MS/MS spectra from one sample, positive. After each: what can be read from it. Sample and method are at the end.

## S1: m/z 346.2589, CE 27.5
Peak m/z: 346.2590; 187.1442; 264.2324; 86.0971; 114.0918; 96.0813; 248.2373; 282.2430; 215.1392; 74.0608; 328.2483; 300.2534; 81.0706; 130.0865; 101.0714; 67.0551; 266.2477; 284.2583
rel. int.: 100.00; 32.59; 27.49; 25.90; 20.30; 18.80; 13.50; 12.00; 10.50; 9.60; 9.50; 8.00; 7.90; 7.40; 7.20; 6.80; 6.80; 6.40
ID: Likely formula C18H35NO5 ([M+H]+, ion C18H36NO5+). (p = 0.95).
Annotated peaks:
  67.0551 C5H7+
  74.0608 C3H8NO+
  81.0706 C6H9+
  86.0971 C5H12N+
  96.0813 C6H10N+
  114.0918 C6H12NO+
  130.0865 C6H12NO2+
  248.2373 C17H30N+ (loss of CH6O5)
  264.2324 C17H30NO+ (loss of CH6O4)
  266.2477 C17H32NO+ (loss of CH4O4)
  282.2430 C17H32NO2+ (loss of CH2O2 + H2O)
  284.2583 C17H34NO2+ (loss of CH2O3)
  300.2534 C17H34NO3+ (loss of CH2O2)
  328.2483 C18H34NO4+ (loss of H2O)
  346.2590 precursor

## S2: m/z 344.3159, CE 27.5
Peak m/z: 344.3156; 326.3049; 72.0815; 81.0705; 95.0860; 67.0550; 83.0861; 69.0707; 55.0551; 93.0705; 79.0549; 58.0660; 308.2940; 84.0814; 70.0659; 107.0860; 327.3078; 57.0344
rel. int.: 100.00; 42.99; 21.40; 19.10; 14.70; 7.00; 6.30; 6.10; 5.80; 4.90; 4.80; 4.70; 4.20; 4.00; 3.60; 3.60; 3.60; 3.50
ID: Likely formula C20H41NO3 ([M+H]+, ion C20H42NO3+). (p = 0.96).
Annotated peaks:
  55.0551 C4H7+
  57.0344 C3H5O+
  58.0660 C3H8N+
  67.0550 C5H7+
  69.0707 C5H9+
  70.0659 C4H8N+
  72.0815 C4H10N+
  79.0549 C6H7+
  81.0705 C6H9+
  83.0861 C6H11+
  84.0814 C5H10N+
  93.0705 C7H9+
  95.0860 C7H11+
  107.0860 C8H11+
  344.3156 precursor

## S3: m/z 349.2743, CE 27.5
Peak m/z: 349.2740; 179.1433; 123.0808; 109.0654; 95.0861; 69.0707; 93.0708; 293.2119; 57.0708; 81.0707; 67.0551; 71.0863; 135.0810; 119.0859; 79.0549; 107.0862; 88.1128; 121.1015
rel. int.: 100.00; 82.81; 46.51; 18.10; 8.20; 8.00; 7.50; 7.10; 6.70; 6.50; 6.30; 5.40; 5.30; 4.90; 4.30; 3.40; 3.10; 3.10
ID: Tentatively 12,15-Epoxy-13,14-dimethyleicosa-10,12,14-trienoic acid, CCCCCc1oc(C=CCCCCCCCCC(=O)O)c(C)c1C or a related isomer (C22H36O3, [M+H]+). (p = 0.55).
Annotated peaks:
  57.0708 C4H9+
  67.0551 C5H7+
  69.0707 C5H9+
  71.0863 C5H11+
  79.0549 C6H7+
  81.0707 C6H9+
  93.0708 C7H9+
  95.0861 C7H11+
  107.0862 C8H11+
  109.0654 C7H9O+
  119.0859 C9H11+
  123.0808 C8H11O+
  135.0810 C9H11O+
  179.1433 C12H19O+
  293.2119 C18H29O3+ (loss of C4H8)
  349.2740 precursor
Candidates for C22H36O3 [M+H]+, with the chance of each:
  12,15-Epoxy-13,14-dimethyleicosa-10,12,14-trienoic acid, CCCCCc1oc(C=CCCCCCCCCC(=O)O)c(C)c1C: 0.55
  other: 0.45

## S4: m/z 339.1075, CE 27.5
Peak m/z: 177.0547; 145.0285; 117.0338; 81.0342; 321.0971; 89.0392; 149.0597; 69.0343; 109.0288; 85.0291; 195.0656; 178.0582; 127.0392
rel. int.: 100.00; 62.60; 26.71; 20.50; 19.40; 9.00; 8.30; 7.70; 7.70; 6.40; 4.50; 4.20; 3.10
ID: Tentatively HY-N2723, COc1cc(C=CC(=O)OCC2OC(O)C(O)C(O)C2O)ccc1O or a related isomer (C16H20O9, [M+H-H2O]+). Class: Cinnamic acids and derivatives. (p = 0.51).
Annotated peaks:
  69.0343 C4H5O+
  81.0342 C5H5O+
  85.0291 C4H5O2+
  89.0392 C7H5+
  109.0288 C6H5O2+
  117.0338 C8H5O+
  145.0285 C9H5O2+
  149.0597 C9H9O2+
  177.0547 C10H9O3+
  195.0656 C10H11O4+
  321.0971 C16H17O7+ (loss of H2O)
Candidates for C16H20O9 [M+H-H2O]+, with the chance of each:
  HY-N2723, COc1cc(C=CC(=O)OCC2OC(O)C(O)C(O)C2O)ccc1O: 0.19
  Feruloyl Hexoside, COc1cc(C=CC(=O)OC2OC(CO)C(O)C(O)C2O)ccc1O: 0.14
  other: 0.67

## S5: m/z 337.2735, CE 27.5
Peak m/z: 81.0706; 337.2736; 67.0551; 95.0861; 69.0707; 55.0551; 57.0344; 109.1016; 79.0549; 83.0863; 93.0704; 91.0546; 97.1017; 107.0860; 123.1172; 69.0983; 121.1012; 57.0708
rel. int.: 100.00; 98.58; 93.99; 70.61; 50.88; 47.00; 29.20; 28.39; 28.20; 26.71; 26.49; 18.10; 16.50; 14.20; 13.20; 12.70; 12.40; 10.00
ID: Probably MG 18:2, C21H38O4, as [M+H-H2O]+. (p = 0.70).
Annotated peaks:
  55.0551 C4H7+
  57.0344 C3H5O+
  57.0708 C4H9+
  67.0551 C5H7+
  69.0707 C5H9+
  79.0549 C6H7+
  81.0706 C6H9+
  83.0863 C6H11+
  91.0546 C7H7+
  93.0704 C7H9+
  95.0861 C7H11+
  97.1017 C7H13+
  107.0860 C8H11+
  109.1016 C8H13+
  121.1012 C9H13+
  123.1172 C9H15+
  337.2736 precursor

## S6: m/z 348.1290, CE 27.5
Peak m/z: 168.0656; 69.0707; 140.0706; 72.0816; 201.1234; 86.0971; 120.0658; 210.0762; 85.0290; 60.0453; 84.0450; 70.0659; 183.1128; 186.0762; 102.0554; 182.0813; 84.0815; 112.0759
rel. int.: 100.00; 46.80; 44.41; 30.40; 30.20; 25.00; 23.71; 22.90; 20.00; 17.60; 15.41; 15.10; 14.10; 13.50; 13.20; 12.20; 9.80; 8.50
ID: Likely formula C14H21NO9 ([M+H]+, ion C14H22NO9+). (p = 0.81).
Annotated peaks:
  60.0453 C2H6NO+
  69.0707 C5H9+
  70.0659 C4H8N+
  72.0816 C4H10N+
  84.0450 C4H6NO+
  84.0815 C5H10N+
  85.0290 C4H5O2+
  86.0971 C5H12N+
  102.0554 C4H8NO2+
  112.0759 C6H10NO+
  120.0658 C4H10NO3+
  140.0706 C7H10NO2+
  168.0656 C8H10NO3+
  182.0813 C9H12NO3+
  186.0762 C8H12NO4+
  210.0762 C10H12NO4+

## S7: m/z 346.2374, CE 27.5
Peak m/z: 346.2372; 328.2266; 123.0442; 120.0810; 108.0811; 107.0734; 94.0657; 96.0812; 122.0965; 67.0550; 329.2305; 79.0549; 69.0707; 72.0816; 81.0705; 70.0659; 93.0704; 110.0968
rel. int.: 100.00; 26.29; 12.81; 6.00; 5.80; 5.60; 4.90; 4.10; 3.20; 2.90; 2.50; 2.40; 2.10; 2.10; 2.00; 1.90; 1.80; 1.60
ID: Likely formula C21H31NO3 ([M+H]+, ion C21H32NO3+). (p = 0.89).
Annotated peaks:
  67.0550 C5H7+
  69.0707 C5H9+
  70.0659 C4H8N+
  72.0816 C4H10N+
  79.0549 C6H7+
  81.0705 C6H9+
  93.0704 C7H9+
  94.0657 C6H8N+
  96.0812 C6H10N+
  107.0734 C7H9N+•
  108.0811 C7H10N+
  110.0968 C7H12N+
  120.0810 C8H10N+
  122.0965 C8H12N+
  123.0442 C7H7O2+
  346.2372 precursor

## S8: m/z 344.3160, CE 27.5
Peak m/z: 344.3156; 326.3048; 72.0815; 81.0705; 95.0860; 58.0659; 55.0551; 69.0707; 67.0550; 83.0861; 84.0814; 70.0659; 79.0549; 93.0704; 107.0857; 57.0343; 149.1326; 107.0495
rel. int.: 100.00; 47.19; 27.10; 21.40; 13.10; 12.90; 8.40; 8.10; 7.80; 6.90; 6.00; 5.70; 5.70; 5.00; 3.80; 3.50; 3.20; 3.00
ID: Likely formula C20H41NO3 ([M+H]+, ion C20H42NO3+). (p = 0.96).
Annotated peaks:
  55.0551 C4H7+
  57.0343 C3H5O+
  58.0659 C3H8N+
  67.0550 C5H7+
  69.0707 C5H9+
  70.0659 C4H8N+
  72.0815 C4H10N+
  79.0549 C6H7+
  81.0705 C6H9+
  83.0861 C6H11+
  84.0814 C5H10N+
  93.0704 C7H9+
  95.0860 C7H11+
  107.0495 C7H7O+
  107.0857 C8H11+
  149.1326 C11H17+
  344.3156 precursor

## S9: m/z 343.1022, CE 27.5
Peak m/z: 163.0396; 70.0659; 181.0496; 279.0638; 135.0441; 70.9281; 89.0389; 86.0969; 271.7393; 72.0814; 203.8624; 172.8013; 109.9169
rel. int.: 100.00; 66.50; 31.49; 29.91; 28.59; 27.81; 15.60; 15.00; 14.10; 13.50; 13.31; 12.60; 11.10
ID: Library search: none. Formula: undetermined. Mass differences fit C6H10O5 to 181.0496, C6H12O6 to 163.0396. Low-mass fragments fit 89.0389 C7H5+, 86.0969 C5H12N+, 72.0814 C4H10N+. Commonly read as 86.0969 (leucine or isoleucine immonium), though other structures fit.

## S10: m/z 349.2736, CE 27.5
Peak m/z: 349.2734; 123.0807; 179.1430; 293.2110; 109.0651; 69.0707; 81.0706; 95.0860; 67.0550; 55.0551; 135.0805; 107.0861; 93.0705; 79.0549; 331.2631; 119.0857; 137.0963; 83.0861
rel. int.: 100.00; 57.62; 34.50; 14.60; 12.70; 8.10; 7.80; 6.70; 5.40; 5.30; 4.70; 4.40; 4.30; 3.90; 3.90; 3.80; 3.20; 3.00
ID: Tentatively 12,15-Epoxy-13,14-dimethyleicosa-10,12,14-trienoic acid, CCCCCc1oc(C=CCCCCCCCCC(=O)O)c(C)c1C or a related isomer (C22H36O3, [M+H]+). (p = 0.54).
Annotated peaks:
  55.0551 C4H7+
  67.0550 C5H7+
  69.0707 C5H9+
  79.0549 C6H7+
  81.0706 C6H9+
  83.0861 C6H11+
  93.0705 C7H9+
  95.0860 C7H11+
  107.0861 C8H11+
  109.0651 C7H9O+
  119.0857 C9H11+
  123.0807 C8H11O+
  135.0805 C9H11O+
  137.0963 C9H13O+
  179.1430 C12H19O+
  293.2110 C18H29O3+ (loss of C4H8)
  331.2631 C22H35O2+ (loss of H2O)
  349.2734 precursor
Candidates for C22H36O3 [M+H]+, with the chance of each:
  12,15-Epoxy-13,14-dimethyleicosa-10,12,14-trienoic acid, CCCCCc1oc(C=CCCCCCCCCC(=O)O)c(C)c1C: 0.54
  other: 0.46

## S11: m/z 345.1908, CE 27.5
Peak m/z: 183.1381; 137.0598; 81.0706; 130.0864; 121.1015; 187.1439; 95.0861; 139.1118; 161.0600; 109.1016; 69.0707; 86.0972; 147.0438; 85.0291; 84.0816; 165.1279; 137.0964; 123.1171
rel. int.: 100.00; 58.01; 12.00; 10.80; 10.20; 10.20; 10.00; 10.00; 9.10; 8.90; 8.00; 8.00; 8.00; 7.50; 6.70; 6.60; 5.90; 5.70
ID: Best ion formula, uncertain: C17H29O7+. (p = 0.89).
Annotated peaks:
  69.0707 C5H9+
  81.0706 C6H9+
  85.0291 C4H5O2+
  95.0861 C7H11+
  109.1016 C8H13+
  121.1015 C9H13+
  123.1171 C9H15+
  137.0598 C8H9O2+
  137.0964 C9H13O+
  139.1118 C9H15O+
  147.0438 C9H7O2+
  161.0600 C10H9O2+
  165.1279 C11H17O+
  183.1381 C11H19O2+

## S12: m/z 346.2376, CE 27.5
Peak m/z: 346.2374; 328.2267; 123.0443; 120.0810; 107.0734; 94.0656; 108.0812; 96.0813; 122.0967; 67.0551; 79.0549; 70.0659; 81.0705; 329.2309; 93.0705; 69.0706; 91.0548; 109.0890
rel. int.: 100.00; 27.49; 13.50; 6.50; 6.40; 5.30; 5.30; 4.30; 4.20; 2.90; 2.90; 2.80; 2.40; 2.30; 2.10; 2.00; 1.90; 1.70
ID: Likely formula C21H31NO3 ([M+H]+, ion C21H32NO3+). (p = 0.89).
Annotated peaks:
  67.0551 C5H7+
  69.0706 C5H9+
  70.0659 C4H8N+
  79.0549 C6H7+
  81.0705 C6H9+
  91.0548 C7H7+
  93.0705 C7H9+
  94.0656 C6H8N+
  96.0813 C6H10N+
  107.0734 C7H9N+•
  108.0812 C7H10N+
  120.0810 C8H10N+
  122.0967 C8H12N+
  123.0443 C7H7O2+
  346.2374 precursor

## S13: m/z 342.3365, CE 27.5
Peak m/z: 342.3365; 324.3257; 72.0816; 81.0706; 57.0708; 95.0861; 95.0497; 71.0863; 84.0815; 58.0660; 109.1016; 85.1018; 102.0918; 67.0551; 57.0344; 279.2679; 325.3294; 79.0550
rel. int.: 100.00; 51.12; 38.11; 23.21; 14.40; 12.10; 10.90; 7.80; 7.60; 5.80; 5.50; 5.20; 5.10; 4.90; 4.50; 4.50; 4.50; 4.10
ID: Ion formula C21H44NO2+; adduct and structure open. (p = 0.98).
Annotated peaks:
  57.0344 C3H5O+
  57.0708 C4H9+
  58.0660 C3H8N+
  67.0551 C5H7+
  71.0863 C5H11+
  72.0816 C4H10N+
  79.0550 C6H7+
  81.0706 C6H9+
  84.0815 C5H10N+
  85.1018 C6H13+
  95.0497 C6H7O+
  95.0861 C7H11+
  102.0918 C5H12NO+
  109.1016 C8H13+
  342.3365 precursor

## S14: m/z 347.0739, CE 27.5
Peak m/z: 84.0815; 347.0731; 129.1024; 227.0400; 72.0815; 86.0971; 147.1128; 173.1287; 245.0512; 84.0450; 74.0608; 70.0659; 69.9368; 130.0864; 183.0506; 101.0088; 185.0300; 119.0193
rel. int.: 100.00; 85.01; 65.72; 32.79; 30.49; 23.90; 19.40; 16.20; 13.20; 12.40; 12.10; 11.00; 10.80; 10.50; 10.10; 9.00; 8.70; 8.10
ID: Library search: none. Formula: undetermined. Low-mass fragments fit 147.1128 C6H15N2O2+, 130.0864 C6H12NO2+, 129.1024 C6H13N2O+, 86.0971 C5H12N+, 84.0815 C5H10N+, 84.0450 C4H6NO+. Commonly read as 86.0971 (leucine or isoleucine immonium), 84.0815 (lysine or pipecolate immonium), though other structures fit.

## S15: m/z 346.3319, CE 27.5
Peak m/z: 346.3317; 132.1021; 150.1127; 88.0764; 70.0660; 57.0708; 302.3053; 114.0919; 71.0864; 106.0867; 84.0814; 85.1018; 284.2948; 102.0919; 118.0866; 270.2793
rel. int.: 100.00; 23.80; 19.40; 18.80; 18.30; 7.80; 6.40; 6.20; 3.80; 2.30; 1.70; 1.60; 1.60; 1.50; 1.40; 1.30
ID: Tentatively tris(2-hydroxyethyl)-tetradecylazanium, CCCCCCCCCCCCCC[N+](CCO)(CCO)CCO or a related isomer (C20H44NO3, [M]+). (p = 0.53).
Annotated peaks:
  57.0708 C4H9+
  70.0660 C4H8N+
  71.0864 C5H11+
  84.0814 C5H10N+
  85.1018 C6H13+
  88.0764 C4H10NO+
  102.0919 C5H12NO+
  106.0867 C4H12NO2+
  114.0919 C6H12NO+
  118.0866 C5H12NO2+
  132.1021 C6H14NO2+
  150.1127 C6H16NO3+
  270.2793 C17H36NO+ (loss of C3H8O2)
  284.2948 C18H38NO+ (loss of C2H6O2)
  302.3053 C18H40NO2+ (loss of C2H4O)
  346.3317 precursor
Candidates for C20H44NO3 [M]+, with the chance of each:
  tris(2-hydroxyethyl)-tetradecylazanium, CCCCCCCCCCCCCC[N+](CCO)(CCO)CCO: 0.53
  other: 0.47

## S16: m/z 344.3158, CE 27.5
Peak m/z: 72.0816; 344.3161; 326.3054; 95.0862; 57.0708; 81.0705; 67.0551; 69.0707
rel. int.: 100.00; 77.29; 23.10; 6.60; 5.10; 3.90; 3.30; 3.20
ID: Likely formula C20H41NO3 ([M+H]+, ion C20H42NO3+). (p = 0.87).
Annotated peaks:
  57.0708 C4H9+
  72.0816 C4H10N+
  95.0862 C7H11+
  326.3054 C20H40NO2+ (loss of H2O)
  344.3161 precursor

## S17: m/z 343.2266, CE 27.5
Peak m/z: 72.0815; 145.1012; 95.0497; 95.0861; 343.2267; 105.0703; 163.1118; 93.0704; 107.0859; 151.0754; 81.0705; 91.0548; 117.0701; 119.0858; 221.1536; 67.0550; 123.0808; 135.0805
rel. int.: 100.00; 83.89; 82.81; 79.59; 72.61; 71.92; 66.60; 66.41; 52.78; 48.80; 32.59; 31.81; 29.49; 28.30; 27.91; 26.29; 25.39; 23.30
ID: Ion formula C22H31O3+; adduct and structure open. (p = 1.00).
Annotated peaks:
  67.0550 C5H7+
  81.0705 C6H9+
  91.0548 C7H7+
  93.0704 C7H9+
  95.0497 C6H7O+
  95.0861 C7H11+
  105.0703 C8H9+
  107.0859 C8H11+
  117.0701 C9H9+
  119.0858 C9H11+
  123.0808 C8H11O+
  135.0805 C9H11O+
  145.1012 C11H13+
  151.0754 C9H11O2+
  163.1118 C11H15O+
  221.1536 C14H21O2+
  343.2267 precursor

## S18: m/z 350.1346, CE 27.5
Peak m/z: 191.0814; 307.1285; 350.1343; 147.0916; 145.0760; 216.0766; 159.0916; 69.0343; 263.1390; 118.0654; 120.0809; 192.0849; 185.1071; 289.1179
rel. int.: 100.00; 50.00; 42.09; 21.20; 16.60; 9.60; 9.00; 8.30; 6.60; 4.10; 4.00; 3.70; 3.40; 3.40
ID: Likely formula C16H19N3O6 ([M+H]+, ion C16H20N3O6+). (p = 0.75).
Annotated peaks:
  69.0343 C4H5O+
  118.0654 C8H8N+
  120.0809 C8H10N+
  145.0760 C9H9N2+
  147.0916 C9H11N2+
  159.0916 C10H11N2+
  191.0814 C10H11N2O2+
  216.0766 C11H10N3O2+
  263.1390 C14H19N2O3+ (loss of C2HNO3)
  307.1285 C15H19N2O5+ (loss of HNCO)
  350.1343 precursor

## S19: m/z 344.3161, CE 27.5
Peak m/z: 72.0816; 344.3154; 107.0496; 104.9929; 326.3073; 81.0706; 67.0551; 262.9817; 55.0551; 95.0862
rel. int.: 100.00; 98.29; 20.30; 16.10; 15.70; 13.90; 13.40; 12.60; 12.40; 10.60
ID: Likely formula C20H41NO3 ([M+H]+, ion C20H42NO3+). (p = 0.83).
Annotated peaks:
  55.0551 C4H7+
  67.0551 C5H7+
  72.0816 C4H10N+
  81.0706 C6H9+
  95.0862 C7H11+
  107.0496 C7H7O+
  344.3154 precursor

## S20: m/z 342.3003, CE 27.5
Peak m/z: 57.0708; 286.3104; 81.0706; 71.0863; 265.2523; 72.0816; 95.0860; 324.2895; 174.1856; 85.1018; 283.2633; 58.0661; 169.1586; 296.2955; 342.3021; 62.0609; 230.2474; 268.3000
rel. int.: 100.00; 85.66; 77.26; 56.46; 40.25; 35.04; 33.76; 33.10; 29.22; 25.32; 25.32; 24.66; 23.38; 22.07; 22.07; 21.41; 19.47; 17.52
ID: Likely formula C20H39NO3 ([M+H]+, ion C20H40NO3+). (p = 0.85).
Annotated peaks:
  57.0708 C4H9+
  58.0661 C3H8N+
  62.0609 C2H8NO+
  71.0863 C5H11+
  72.0816 C4H10N+
  81.0706 C6H9+
  85.1018 C6H13+
  95.0860 C7H11+
  169.1586 C11H21O+
  174.1856 C10H24NO+
  230.2474 C14H32NO+
  265.2523 C18H33O+ (loss of C2H7NO2)
  268.3000 C18H38N+ (loss of C2H2O3)
  283.2633 C18H35O2+ (loss of C2H5NO)
  286.3104 C18H40NO+ (loss of C2O2)
  296.2955 C19H38NO+ (loss of CH2O2)
  324.2895 C20H38NO2+ (loss of H2O)
  342.3021 precursor
Candidates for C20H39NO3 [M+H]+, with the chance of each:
  N-octadecanoyl-glycine, CCCCCCCCCCCCCCCCCC(=O)NCC(=O)O: 0.14
  N,N-bis(hydroxymethyl)octadec-9-enamide, CCCCCCCCC=CCCCCCCCC(=O)N(CO)CO: 0.04
  other: 0.82

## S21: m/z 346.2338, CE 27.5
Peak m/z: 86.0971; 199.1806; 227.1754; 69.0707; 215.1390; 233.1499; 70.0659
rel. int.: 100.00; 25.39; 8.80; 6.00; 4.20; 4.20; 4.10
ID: Tentatively Leu-Leu-Thr, CC(C)CC(N)C(=O)NC(CC(C)C)C(=O)NC(C(=O)O)C(C)O or a related isomer (C16H31N3O5, [M+H]+). Class: Polypeptides. (p = 0.51).
Annotated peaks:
  69.0707 C5H9+
  70.0659 C4H8N+
  86.0971 C5H12N+
  199.1806 C11H23N2O+
  215.1390 C10H19N2O3+
  227.1754 C12H23N2O2+
  233.1499 C10H21N2O4+

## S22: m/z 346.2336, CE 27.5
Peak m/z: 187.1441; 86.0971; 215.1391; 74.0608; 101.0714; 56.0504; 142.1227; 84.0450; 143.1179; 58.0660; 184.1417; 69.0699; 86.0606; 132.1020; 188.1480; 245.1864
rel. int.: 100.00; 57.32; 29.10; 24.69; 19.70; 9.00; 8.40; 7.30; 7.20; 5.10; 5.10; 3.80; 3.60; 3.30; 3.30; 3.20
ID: Tentatively Thr-Leu-Ile, CCC(C)C(NC(=O)C(CC(C)C)NC(=O)C(N)C(C)O)C(=O)O or a related isomer (C16H31N3O5, [M+H]+). Class: Polypeptides. (p = 0.52).
Annotated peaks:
  56.0504 C3H6N+
  58.0660 C3H8N+
  74.0608 C3H8NO+
  84.0450 C4H6NO+
  86.0971 C5H12N+
  101.0714 C4H9N2O+
  142.1227 C8H16NO+
  143.1179 C7H15N2O+
  187.1441 C9H19N2O2+
  215.1391 C10H19N2O3+
Candidates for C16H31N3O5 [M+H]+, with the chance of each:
  Thr-Ile-Ile, CCC(C)C(NC(=O)C(NC(=O)C(N)C(C)O)C(C)CC)C(=O)O: 0.13
  Thr-Ile-Leu, CCC(C)C(NC(=O)C(N)C(C)O)C(=O)NC(CC(C)C)C(=O)O: 0.07
  Thr-Leu-Ile, CCC(C)C(NC(=O)C(CC(C)C)NC(=O)C(N)C(C)O)C(=O)O: 0.05
  other: 0.75

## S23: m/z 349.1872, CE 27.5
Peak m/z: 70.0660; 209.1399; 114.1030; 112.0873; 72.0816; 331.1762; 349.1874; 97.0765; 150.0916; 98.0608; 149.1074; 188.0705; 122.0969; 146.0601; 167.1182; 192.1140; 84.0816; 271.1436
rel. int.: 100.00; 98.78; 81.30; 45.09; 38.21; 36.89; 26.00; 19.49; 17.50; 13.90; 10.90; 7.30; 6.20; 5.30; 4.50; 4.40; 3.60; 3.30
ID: Likely formula C17H24N4O4 ([M+H]+, ion C17H25N4O4+). (p = 0.83).
Annotated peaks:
  70.0660 C4H8N+
  72.0816 C4H10N+
  97.0765 C5H9N2+
  98.0608 C5H8NO+
  112.0873 C5H10N3+
  114.1030 C5H12N3+
  122.0969 C8H12N+
  146.0601 C9H8NO+
  149.1074 C9H13N2+
  150.0916 C9H12NO+
  167.1182 C9H15N2O+
  188.0705 C11H10NO2+
  192.1140 C10H14N3O+
  209.1399 C10H17N4O+
  331.1762 C17H23N4O3+ (loss of H2O)
  349.1874 precursor

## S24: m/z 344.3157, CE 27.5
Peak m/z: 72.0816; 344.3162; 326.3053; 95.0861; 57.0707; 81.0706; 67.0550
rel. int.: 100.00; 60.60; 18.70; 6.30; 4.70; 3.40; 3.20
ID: Likely formula C20H41NO3 ([M+H]+, ion C20H42NO3+). (p = 0.87).
Annotated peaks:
  57.0707 C4H9+
  72.0816 C4H10N+
  95.0861 C7H11+
  326.3053 C20H40NO2+ (loss of H2O)
  344.3162 precursor

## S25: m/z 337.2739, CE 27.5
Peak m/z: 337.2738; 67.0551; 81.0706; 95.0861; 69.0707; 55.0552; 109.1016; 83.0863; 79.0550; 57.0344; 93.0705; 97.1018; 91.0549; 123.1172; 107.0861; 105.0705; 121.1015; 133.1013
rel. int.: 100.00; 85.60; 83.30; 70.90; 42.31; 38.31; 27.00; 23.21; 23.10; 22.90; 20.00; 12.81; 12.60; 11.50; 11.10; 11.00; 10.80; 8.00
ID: Probably MG 18:2, C21H38O4, as [M+H-H2O]+. (p = 0.70).
Annotated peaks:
  55.0552 C4H7+
  57.0344 C3H5O+
  67.0551 C5H7+
  69.0707 C5H9+
  79.0550 C6H7+
  81.0706 C6H9+
  83.0863 C6H11+
  91.0549 C7H7+
  93.0705 C7H9+
  95.0861 C7H11+
  97.1018 C7H13+
  105.0705 C8H9+
  107.0861 C8H11+
  109.1016 C8H13+
  121.1015 C9H13+
  123.1172 C9H15+
  133.1013 C10H13+
  337.2738 precursor
